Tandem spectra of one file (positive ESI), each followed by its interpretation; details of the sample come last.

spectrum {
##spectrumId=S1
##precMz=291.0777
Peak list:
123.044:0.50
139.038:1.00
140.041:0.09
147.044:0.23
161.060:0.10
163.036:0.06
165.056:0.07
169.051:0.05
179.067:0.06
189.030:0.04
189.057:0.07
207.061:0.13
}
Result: Small ions: 139.038 C7H7O3+, 123.044 C7H7O2+. Observed at 1.7 min.

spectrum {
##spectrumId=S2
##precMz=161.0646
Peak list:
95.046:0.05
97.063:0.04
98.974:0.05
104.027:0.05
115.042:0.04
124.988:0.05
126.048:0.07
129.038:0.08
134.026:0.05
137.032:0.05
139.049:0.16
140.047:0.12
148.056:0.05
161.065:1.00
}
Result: Neutral losses: CH4O to 129.038. Observed at 1.7 min.

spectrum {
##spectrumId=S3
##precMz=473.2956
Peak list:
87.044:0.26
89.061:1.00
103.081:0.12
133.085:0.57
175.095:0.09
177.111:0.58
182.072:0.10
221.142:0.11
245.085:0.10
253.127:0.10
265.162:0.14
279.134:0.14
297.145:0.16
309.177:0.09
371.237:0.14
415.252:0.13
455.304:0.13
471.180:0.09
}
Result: Likely formula C21H44O11 ([M+H]+, ion C21H45O11+). Observed at 2.7 min.

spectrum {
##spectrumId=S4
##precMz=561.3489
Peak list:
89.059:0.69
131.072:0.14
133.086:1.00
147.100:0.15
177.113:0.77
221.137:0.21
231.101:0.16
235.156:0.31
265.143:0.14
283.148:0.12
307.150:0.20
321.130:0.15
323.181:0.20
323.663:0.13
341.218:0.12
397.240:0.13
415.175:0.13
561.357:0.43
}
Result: Best ion formula, uncertain: C25H53O13+. This scan alone may not settle the call. Confidence 0.72. Observed at 2.9 min.
Peak formulas, by exact mass: 397.240 C18H37O9+ | 283.148 C22H19+ | 265.143 C15H21O4+ | 231.101 C14H15O3+ | 221.137 C10H21O5+ | 147.100 C7H15O3+ | 133.086 C6H13O3+ | 89.059 C4H9O2+
Candidates for C25H52O13 [M+H]+, with the chance of each: COCCOCCOCCOCCOCCOCCOCCOCCOCCOCCOCCOCCO (25%) | OCCOCCOCCOCCOCCOCCCOCCOCCOCCOCCOCCOCCO (in silico) (3%) | not listed (72%)

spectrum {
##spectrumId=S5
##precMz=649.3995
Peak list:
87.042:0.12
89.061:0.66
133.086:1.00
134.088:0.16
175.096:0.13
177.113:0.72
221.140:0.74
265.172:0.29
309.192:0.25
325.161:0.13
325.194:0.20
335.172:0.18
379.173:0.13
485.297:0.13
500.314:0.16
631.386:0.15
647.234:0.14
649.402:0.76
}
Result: Best ion formula, uncertain: C29H61O15+. Another ion of the same compound would help confirm this. Observed at 3.0 min.

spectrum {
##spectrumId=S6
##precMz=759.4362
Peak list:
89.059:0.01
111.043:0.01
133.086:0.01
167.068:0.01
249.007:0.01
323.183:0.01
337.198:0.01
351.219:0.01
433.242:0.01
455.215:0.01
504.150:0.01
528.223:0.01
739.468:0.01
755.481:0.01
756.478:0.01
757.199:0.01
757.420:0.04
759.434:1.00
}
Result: Small ions: 133.086 C6H13O3+, 89.059 C4H9O2+. Observed at 3.1 min.

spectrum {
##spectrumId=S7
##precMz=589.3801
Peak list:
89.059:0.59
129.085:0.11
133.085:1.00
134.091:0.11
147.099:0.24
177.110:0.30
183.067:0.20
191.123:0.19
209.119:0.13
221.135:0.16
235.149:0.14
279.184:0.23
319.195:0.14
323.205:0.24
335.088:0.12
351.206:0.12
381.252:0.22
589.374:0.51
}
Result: Best ion formula, uncertain: C27H57O13+. Another ion of the same compound would help confirm this. Observed at 3.2 min.

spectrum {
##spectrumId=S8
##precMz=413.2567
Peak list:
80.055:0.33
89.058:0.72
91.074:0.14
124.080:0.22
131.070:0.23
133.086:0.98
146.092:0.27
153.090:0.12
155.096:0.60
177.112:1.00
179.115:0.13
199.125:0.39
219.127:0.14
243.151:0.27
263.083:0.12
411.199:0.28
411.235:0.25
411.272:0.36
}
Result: Small ions: 133.086 C6H13O3+, 131.070 C6H11O3+. Observed at 3.2 min.

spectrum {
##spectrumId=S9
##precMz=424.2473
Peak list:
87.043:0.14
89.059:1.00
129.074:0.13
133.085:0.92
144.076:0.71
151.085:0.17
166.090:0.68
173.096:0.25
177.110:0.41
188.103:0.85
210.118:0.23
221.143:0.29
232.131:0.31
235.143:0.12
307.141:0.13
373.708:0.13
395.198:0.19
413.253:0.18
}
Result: Small ions: 144.076 C5H10N3O2+, 133.085 C6H13O3+, 89.059 C4H9O2+, 87.043 C4H7O2+. Ranked ion formulas (unconfirmed): C18H38N3O6S+, score 0.08. Observed at 3.2 min.

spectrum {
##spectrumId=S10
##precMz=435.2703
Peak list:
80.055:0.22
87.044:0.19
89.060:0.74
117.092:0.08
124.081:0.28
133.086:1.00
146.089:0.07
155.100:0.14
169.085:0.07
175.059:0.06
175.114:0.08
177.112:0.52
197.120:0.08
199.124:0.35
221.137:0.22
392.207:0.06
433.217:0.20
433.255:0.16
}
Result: Small ions: 133.086 C6H13O3+, 87.044 C4H7O2+. Observed at 3.3 min.

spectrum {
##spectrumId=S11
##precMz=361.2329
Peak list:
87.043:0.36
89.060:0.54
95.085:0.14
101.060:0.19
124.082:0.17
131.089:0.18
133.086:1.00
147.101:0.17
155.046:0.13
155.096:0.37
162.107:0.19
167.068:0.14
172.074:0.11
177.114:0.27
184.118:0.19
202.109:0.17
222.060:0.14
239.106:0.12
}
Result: Best ion formula, uncertain: C17H33N2O6+. Observed at 3.4 min.

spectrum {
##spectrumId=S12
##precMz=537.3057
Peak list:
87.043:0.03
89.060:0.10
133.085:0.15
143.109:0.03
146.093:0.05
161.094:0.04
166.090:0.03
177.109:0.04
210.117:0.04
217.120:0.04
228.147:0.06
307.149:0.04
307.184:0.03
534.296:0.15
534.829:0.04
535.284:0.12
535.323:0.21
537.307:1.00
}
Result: Small ions: 133.085 C6H13O3+, 89.060 C4H9O2+, 87.043 C4H7O2+. Observed at 3.7 min.

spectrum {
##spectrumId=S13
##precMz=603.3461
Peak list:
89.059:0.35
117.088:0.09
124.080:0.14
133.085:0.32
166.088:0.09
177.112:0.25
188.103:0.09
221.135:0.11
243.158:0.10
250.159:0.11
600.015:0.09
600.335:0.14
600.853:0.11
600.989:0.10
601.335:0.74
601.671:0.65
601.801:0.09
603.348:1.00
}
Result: Small ions: 89.059 C4H9O2+. Observed at 3.8 min.

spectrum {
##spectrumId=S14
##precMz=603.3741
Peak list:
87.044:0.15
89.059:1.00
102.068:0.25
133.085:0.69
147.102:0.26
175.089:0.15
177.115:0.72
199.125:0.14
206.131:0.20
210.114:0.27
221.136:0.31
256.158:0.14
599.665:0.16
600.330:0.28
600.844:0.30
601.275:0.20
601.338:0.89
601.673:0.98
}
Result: Best ion formula, uncertain: C31H55O11+. Observed at 3.8 min.

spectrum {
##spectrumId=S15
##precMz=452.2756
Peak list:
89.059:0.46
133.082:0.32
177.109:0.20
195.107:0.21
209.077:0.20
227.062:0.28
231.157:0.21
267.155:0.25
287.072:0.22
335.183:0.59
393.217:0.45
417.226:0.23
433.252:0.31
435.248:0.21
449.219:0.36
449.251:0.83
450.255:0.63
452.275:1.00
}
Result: Neutral losses: NH3 to 435.248. Small ions: 89.059 C4H9O2+. Observed at 3.8 min.
